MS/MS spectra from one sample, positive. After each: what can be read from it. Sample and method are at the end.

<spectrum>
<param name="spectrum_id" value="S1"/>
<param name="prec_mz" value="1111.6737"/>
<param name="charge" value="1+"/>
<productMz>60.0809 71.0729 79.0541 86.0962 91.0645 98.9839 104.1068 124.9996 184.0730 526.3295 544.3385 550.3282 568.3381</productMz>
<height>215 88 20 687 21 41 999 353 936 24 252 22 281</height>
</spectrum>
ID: Small ions: 104.1068 C5H14NO+, 86.0962 C5H12N+, 60.0809 C3H10N+. No confident formula. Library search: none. Retention time: 7.3 min.

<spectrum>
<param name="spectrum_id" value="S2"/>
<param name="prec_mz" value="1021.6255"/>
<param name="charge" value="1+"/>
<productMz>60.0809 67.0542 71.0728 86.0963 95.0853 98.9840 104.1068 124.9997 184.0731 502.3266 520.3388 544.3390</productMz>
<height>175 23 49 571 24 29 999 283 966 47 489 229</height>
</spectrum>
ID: Small ions: 104.1068 C5H14NO+, 86.0963 C5H12N+, 60.0809 C3H10N+. No confident formula. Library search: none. Retention time: 7.3 min.

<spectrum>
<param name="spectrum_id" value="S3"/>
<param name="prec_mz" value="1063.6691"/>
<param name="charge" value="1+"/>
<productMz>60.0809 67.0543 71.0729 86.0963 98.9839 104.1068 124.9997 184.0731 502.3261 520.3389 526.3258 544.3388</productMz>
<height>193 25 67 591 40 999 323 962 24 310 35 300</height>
<assignment>"C3H10N+" "" "" "C5H12N+" "H4O4P+" "C5H14NO+" "C2H6O4P+" "C5H15NO4P+" "" "" "" ""</assignment>
</spectrum>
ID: A weak lead: LPC 19:3, C27H50NO7P, [2M+H]+. This ion alone may not settle the call. Retention time: 7.3 min.

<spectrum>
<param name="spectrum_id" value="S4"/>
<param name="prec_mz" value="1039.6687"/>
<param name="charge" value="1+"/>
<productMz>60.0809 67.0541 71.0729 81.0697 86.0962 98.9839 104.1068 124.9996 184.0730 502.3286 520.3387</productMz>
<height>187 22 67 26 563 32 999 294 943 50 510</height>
<assignment>"C3H10N+" "" "" "" "C5H12N+" "" "C5H14NO+" "C2H6O4P+" "C5H15NO4P+" "C26H49NO6P+" ""</assignment>
</spectrum>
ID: Tentative composition C52H101N2O14P2+. Likely class: Glycerophospholipids. Retention time: 7.3 min.

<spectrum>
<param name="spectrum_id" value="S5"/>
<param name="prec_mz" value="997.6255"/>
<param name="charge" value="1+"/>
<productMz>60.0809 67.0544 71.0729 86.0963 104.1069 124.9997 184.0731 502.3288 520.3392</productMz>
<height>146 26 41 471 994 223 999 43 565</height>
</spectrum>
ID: Small ions: 104.1069 C5H14NO+, 86.0963 C5H12N+, 60.0809 C3H10N+. No confident formula. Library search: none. Retention time: 7.3 min.

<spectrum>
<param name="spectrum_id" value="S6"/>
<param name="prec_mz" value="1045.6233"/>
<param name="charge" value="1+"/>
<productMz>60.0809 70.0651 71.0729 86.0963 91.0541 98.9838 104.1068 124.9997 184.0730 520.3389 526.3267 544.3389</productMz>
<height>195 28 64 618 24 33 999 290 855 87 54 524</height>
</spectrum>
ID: Small ions: 104.1068 C5H14NO+, 86.0963 C5H12N+, 60.0809 C3H10N+. No confident formula. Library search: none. Retention time: 7.3 min.

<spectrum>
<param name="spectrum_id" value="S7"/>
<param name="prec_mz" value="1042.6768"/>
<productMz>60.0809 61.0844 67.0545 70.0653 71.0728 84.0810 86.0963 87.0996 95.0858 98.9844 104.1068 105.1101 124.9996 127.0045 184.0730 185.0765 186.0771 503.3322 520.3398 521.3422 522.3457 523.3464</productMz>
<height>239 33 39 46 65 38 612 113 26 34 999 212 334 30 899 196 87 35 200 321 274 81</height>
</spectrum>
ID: Small ions: 104.1068 C5H14NO+, 86.0963 C5H12N+, 60.0809 C3H10N+. No confident formula. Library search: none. Retention time: 7.3 min.

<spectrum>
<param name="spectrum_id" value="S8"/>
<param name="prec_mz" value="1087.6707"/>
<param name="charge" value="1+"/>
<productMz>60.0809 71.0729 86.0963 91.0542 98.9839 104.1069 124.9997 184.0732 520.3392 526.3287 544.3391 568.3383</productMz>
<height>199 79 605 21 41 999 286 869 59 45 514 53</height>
<assignment>"C3H10N+" "" "C5H12N+" "" "H4O4P+" "C5H14NO+" "C2H6O4P+" "C5H15NO4P+" "" "" "" ""</assignment>
</spectrum>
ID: Tentative composition C56H101N2O14P2+. Retention time: 7.4 min.

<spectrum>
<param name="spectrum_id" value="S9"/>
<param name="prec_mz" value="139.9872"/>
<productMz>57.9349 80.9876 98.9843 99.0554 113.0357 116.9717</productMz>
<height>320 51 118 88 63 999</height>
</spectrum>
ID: Likely inorganic or metal-containing ion. Retention time: 7.4 min.

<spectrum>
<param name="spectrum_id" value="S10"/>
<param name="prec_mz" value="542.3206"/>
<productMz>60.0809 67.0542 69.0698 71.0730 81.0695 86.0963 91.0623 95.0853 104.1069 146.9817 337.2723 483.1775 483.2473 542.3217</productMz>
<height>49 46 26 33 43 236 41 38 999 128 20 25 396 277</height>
<assignment>"C3H10N+" "C5H7+" "" "" "C6H9+" "C5H12N+" "" "" "C5H14NO+" "C2H5NaO4P+" "" "" "C23H41NaO7P+ (loss of C3H9N)" "precursor"</assignment>
</spectrum>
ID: C26H50NNaO7P+; most likely C26H50NO7P as [M+Na]+. No structure assigned. Likely class: Glycerophospholipids. Retention time: 7.4 min.

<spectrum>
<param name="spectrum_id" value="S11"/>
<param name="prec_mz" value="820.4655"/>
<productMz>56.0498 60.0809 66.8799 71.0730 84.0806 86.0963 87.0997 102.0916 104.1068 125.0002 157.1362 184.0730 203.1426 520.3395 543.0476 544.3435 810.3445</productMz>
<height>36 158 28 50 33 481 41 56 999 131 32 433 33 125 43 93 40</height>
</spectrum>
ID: Small ions: 104.1068 C5H14NO+, 102.0916 C5H12NO+, 86.0963 C5H12N+, 60.0809 C3H10N+. No confident formula. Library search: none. Retention time: 7.4 min.

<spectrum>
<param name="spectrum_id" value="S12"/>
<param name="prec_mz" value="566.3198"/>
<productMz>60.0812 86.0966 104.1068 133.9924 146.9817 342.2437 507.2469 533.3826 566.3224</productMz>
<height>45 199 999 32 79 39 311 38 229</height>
<assignment>"C3H10N+" "C5H12N+" "C5H14NO+" "" "C2H5NaO4P+" "" "C25H41NaO7P+ (loss of C3H9N)" "" "precursor"</assignment>
</spectrum>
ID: A weak lead: LPC 20:4, C28H50NO7P, [M+Na]+. Retention time: 7.4 min.

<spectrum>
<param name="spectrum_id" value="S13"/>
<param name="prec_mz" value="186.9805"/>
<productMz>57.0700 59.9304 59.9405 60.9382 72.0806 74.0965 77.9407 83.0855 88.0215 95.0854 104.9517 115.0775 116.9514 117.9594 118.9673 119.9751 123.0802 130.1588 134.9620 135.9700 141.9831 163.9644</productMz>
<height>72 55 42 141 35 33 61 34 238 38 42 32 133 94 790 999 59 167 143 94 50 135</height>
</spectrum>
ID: Likely inorganic or metal-containing ion. Retention time: 7.4 min.

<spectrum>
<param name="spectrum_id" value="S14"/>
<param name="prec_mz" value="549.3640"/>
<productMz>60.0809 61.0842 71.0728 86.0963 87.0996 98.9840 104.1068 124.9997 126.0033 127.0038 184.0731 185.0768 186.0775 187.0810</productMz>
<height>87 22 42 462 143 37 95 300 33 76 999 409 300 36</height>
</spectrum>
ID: Small ions: 104.1068 C5H14NO+, 86.0963 C5H12N+, 60.0809 C3H10N+. No confident formula. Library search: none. Retention time: 7.5 min.

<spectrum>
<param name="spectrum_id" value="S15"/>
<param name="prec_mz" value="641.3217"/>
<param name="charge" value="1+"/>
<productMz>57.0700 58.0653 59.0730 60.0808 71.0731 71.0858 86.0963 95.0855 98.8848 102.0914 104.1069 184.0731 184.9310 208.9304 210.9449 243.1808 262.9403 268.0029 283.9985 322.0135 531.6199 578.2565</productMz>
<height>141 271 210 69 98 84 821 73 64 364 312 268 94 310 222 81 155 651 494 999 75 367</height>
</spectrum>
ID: Small ions: 104.1069 C5H14NO+, 102.0914 C5H12NO+, 95.0855 C7H11+, 86.0963 C5H12N+, 71.0858 C5H11+, 60.0808 C3H10N+, 58.0653 C3H8N+, 57.0700 C4H9+. Candidate ion formulas, none certain: C28H54N2O10PS+ (score 0.21, explains 95%). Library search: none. Retention time: 7.5 min.

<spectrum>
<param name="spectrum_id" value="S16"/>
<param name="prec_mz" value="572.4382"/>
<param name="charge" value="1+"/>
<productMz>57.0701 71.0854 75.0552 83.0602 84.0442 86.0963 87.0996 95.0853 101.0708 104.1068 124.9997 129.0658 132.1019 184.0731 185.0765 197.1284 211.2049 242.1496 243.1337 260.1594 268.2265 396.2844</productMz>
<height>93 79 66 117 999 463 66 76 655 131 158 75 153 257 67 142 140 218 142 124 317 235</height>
<assignment>"C4H9+" "C5H11+" "" "" "" "" "" "C7H11+" "" "" "" "" "" "C9H12O4+•" "" "" "C14H27O+" "" "" "" "C16H30NO2+" ""</assignment>
</spectrum>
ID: Tentative composition C28H62NO10+. A better scan would help confirm this. Retention time: 7.5 min.

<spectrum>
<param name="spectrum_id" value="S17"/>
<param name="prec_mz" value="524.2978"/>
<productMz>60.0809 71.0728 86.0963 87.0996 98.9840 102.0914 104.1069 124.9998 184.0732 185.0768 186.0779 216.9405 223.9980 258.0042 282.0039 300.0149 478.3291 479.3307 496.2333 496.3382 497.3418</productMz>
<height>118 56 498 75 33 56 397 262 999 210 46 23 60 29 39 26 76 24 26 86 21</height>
<assignment>"C3H10N+" "" "C5H12N+" "" "" "C5H12NO+" "C5H14NO+" "C2H6O4P+" "C5H15NO4P+" "" "" "" "" "" "" "" "" "" "" "" ""</assignment>
</spectrum>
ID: A weak lead: PC 16:1;O, C24H46NO9P, [M+H]+. Retention time: 7.6 min.

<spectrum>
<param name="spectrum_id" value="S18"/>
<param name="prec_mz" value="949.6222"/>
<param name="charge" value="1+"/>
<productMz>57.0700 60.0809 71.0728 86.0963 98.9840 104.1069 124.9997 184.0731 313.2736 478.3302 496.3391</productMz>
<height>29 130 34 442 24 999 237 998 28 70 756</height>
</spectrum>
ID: Small ions: 104.1069 C5H14NO+, 86.0963 C5H12N+, 60.0809 C3H10N+. No confident formula. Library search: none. Retention time: 7.6 min.

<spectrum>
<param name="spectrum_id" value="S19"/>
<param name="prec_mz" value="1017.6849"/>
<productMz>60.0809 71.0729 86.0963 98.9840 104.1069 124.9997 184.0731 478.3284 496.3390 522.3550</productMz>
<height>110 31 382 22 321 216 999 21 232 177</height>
<assignment>"C3H10N+" "" "C5H12N+" "" "C5H14NO+" "" "" "" "" ""</assignment>
</spectrum>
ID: Tentative composition C48H104N2NaO14P2+. This ion alone may not settle the call. Retention time: 7.6 min.

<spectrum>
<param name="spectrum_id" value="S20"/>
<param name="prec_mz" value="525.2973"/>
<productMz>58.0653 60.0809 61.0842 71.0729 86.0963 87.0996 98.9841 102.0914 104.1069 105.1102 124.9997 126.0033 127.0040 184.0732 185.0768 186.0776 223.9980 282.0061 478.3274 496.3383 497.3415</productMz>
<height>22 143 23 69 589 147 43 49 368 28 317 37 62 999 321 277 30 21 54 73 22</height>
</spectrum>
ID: Small ions: 104.1069 C5H14NO+, 86.0963 C5H12N+, 60.0809 C3H10N+. No confident formula. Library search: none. Retention time: 7.6 min.

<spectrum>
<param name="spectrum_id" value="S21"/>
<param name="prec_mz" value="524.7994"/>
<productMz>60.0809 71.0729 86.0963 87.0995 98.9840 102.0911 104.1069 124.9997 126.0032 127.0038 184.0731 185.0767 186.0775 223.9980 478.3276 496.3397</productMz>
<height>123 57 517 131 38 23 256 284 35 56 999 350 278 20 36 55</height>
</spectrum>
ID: Small ions: 104.1069 C5H14NO+, 86.0963 C5H12N+, 60.0809 C3H10N+. No confident formula. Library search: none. Retention time: 7.6 min.

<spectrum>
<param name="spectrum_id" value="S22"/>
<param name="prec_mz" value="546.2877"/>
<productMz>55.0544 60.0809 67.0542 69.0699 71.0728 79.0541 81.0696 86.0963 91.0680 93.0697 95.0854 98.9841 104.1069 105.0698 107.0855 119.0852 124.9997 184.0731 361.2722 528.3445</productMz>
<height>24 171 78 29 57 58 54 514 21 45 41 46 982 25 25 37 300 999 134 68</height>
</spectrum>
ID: Small ions: 104.1069 C5H14NO+, 86.0963 C5H12N+, 81.0696 C6H9+, 79.0541 C6H7+, 67.0542 C5H7+, 60.0809 C3H10N+. Candidate ion formulas, none certain: C24H45NNaO11+ (score 0.27, explains 94%). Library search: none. Retention time: 7.6 min.

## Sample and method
Source: Mus musculus
Acquired on: Q Exactive
This injection: genotype: wild type; material: liver; extract: 70% methanol
Project: BAAT knockout mouse metabolome
Repository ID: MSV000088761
